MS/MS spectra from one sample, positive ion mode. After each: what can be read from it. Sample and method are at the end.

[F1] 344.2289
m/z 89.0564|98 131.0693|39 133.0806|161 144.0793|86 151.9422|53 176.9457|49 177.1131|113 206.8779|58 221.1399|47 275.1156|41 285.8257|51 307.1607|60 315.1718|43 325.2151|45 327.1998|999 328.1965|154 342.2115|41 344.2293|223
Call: C14H30O8, seen as [M+NH4]+; assigned to heptaethylene glycol, OCCOCCOCCOCCOCCOCCOCCO. A better scan would help confirm this. (p = 0.91). Retention 13.4 min.
Structure candidates for C14H30O8 [M+NH4]+, most likely first: heptaethylene glycol, OCCOCCOCCOCCOCCOCCOCCO, p=0.91; something else, p=0.09
Peak formulas, by exact mass: 327.1998 C14H31O8+; 328.1965 C13H30NO8+; 344.2293 C14H34NO8+ precursor

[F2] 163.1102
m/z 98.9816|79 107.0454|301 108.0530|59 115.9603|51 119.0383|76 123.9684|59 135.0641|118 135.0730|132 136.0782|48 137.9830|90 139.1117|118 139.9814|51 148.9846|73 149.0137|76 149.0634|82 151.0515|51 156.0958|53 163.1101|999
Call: Composition C11H15O+; not identified further. A better scan would help confirm this. Retention 4.2 min.

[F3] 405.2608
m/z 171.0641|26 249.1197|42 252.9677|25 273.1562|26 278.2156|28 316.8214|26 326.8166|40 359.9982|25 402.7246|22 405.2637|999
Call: Composition C22H38NaO5+; not identified further. Another ion of the same compound would help confirm this. Retention 8.6 min.

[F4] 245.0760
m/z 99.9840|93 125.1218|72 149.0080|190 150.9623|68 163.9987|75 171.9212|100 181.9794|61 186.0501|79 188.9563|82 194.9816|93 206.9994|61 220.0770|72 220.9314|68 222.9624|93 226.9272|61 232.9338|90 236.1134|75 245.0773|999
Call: Best ion formula, uncertain: C12H14NaO4+. Another ion of the same compound would help confirm this. Retention 4.9 min.

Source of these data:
MS platform: maXis 4G
Run type: blank
Data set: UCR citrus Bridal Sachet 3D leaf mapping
